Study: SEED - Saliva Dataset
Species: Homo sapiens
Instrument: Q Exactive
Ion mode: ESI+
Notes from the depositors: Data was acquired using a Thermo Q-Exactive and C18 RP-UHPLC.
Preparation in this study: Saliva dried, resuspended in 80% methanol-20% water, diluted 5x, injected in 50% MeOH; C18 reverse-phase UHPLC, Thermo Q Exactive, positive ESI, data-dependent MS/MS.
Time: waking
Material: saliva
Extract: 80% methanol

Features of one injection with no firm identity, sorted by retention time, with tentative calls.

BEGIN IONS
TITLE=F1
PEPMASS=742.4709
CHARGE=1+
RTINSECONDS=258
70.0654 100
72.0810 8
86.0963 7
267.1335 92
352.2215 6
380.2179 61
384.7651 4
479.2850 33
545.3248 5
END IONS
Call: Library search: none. No confident formula. Small ions: 86.0963 C5H12N+, 72.0810 C4H10N+, 70.0654 C4H8N+. Often a marker: 70.0654 (proline immonium); isomers are possible.

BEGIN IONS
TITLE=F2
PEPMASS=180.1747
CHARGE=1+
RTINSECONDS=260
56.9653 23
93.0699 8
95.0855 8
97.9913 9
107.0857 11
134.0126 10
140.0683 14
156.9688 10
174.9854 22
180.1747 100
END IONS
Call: Ion formula C12H22N+; adduct and structure open. Possibly formed in the source.

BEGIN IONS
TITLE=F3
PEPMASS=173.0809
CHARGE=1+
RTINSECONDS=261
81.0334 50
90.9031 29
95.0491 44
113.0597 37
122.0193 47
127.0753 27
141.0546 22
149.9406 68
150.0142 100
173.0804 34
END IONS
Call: Ion formula probably C8H13O4+.

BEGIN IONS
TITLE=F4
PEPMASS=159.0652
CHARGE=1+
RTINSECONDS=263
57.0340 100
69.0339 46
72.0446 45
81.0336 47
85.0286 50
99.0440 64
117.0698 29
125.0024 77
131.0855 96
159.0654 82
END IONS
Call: Ion formula C7H11O4+; adduct and structure open.

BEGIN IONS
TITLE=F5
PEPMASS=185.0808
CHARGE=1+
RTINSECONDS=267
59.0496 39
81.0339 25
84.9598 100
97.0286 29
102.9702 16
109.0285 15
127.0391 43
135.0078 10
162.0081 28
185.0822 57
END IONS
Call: Ion formula C9H13O4+; adduct and structure open.

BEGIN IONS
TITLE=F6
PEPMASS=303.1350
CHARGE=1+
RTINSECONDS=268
57.0704 100 C4H9+
66.9865 5
82.8927 5
103.0406 6
149.0963 23 C10H13O+ (C4H11O4P lost)
191.0102 28 C6H8O5P+ (C8H16 lost)
199.9991 6
205.1589 7 C14H21O+ (H3PO4 lost)
230.8910 6
247.0730 13 C10H16O5P+ (C4H8 lost)
END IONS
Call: Ion formula probably C14H24O5P+. (p = 0.65).
Possible structures for C14H23O5P [M+H]+ (probability): (3,5-ditert-butyl-4-hydroxyphenyl) dihydrogen phosphate, CC(C)(C)c1cc(OP(=O)(O)O)cc(C(C)(C)C)c1O (0.19); CC(C)(C)c1cc(OP(=O)(O)O)c(C(C)(C)C)cc1O (in silico) (0.04); other (0.77)

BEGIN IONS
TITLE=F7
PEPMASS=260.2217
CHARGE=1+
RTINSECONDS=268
73.0289 7 C3H5O2+ (C11H25NO lost)
102.0550 20 C4H8NO2+ (C10H22O lost)
109.0285 6
116.0705 62 C5H10NO2+ (C9H20O lost)
214.1223 9
260.2220 100 precursor
END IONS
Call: Tentatively CCCCCCCCCCNC(C(=O)O)C(C)O or a related isomer (C14H29NO3, [M+H]+). (p = 0.60).
Possible structures for C14H29NO3 [M+H]+ (probability): CCCCCCCCCCNC(C(=O)O)C(C)O (0.60); CCCCCCCCC(C)NC(C(=O)O)C(C)O (0.05); other (0.35)

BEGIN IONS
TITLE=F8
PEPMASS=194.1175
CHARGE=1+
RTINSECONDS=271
58.0656 16 C3H8N+ (C8H8O2 lost)
84.9596 3
135.0441 58 C8H7O2+ (C3H9N lost)
194.1174 100 precursor
END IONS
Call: [M]+ of C11H16NO2; best candidate, uncertain: (4-carboxyphenyl)methyl-trimethylazanium, C[N+](C)(C)Cc1ccc(C(=O)O)cc1. (p = 0.57).
Possible structures for C11H16NO2 [M]+ (probability): (4-carboxyphenyl)methyl-trimethylazanium, C[N+](C)(C)Cc1ccc(C(=O)O)cc1 (0.57); (3-carboxyphenyl)methyl-trimethylazanium, C[N+](C)(C)Cc1cccc(C(=O)O)c1 (0.06); other (0.37)

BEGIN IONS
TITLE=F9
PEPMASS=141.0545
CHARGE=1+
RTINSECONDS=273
53.0391 26 C4H5+ (C3H4O3 lost)
71.0494 16 C4H7O+ (C3H2O2 lost)
72.9373 15
74.0967 27
81.0336 68 C5H5O+ (C2H4O2 lost)
85.0648 11 C5H9O+ (C2O2 lost)
109.0284 100 C6H5O2+ (CH4O lost)
113.0597 45 C6H9O2+ (CO lost)
113.9637 14
141.0547 67 precursor
END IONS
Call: C7H9O3+; most likely C7H8O3 as [M+H]+. No structure assigned. (p = 0.82)

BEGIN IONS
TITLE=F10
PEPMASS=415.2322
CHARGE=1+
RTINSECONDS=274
67.0545 7 C5H7+
83.0857 14 C6H11+
97.1014 77 C7H13+
107.0857 16 C8H11+
125.0962 100 C8H13O+
189.1125 52 C9H17O4+
227.1278 14 C12H19O4+ (C9H16O4 lost)
356.7550 7
374.0201 8
415.2345 14 precursor
END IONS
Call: Ion formula C21H35O8+; adduct and structure open. This scan alone may not settle the call. (p = 0.92)

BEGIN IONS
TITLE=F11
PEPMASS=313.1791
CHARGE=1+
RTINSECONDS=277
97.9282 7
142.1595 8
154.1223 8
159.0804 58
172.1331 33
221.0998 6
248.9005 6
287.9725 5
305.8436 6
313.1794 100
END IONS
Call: Ion formula C20H25O3+; adduct and structure open. This scan alone may not settle the call.

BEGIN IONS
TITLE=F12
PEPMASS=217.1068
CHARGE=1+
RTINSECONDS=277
58.0704 6
59.0496 100 C3H7O+ (C7H10O4 lost)
81.0336 35 C5H5O+ (C5H12O4 lost)
84.9600 13
99.0442 11 C5H7O2+ (C5H10O3 lost)
109.0284 10 C6H5O2+ (C4H12O3 lost)
111.0437 8 C6H7O2+ (C4H10O3 lost)
113.0597 40 C6H9O2+ (C4H8O3 lost)
141.0547 67 C7H9O3+ (C3H8O2 lost)
217.1055 46 precursor
END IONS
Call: C10H17O5+; most likely C10H16O5 as [M+H]+. No structure assigned. This scan alone may not settle the call. (p = 0.77)

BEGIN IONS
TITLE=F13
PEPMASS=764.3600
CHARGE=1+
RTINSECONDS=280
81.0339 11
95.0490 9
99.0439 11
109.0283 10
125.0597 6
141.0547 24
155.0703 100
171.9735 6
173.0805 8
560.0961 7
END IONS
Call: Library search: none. No confident formula. Small ions: 155.0703 C8H11O3+, 141.0547 C7H9O3+, 125.0597 C7H9O2+, 109.0283 C6H5O2+, 99.0439 C5H7O2+, 95.0490 C6H7O+, 81.0339 C5H5O+.

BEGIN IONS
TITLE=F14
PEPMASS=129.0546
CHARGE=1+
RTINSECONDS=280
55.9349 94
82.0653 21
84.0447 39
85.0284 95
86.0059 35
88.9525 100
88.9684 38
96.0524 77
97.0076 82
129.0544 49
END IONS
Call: Ion formula probably C6H9O3+. Much of the strong signal is not assigned to this ion.

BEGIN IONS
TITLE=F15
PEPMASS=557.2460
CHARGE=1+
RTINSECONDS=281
81.0334 6 C5H5O+
85.0283 6 C4H5O2+
85.9521 4
95.0491 11 C6H7O+
99.0441 20 C5H7O2+
109.0284 6 C6H5O2+
125.0599 7 C7H9O2+
141.0546 20 C7H9O3+
155.0703 100 C8H11O3+
218.1275 5
END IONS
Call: Ion formula probably C23H41O15+. (p = 0.84)
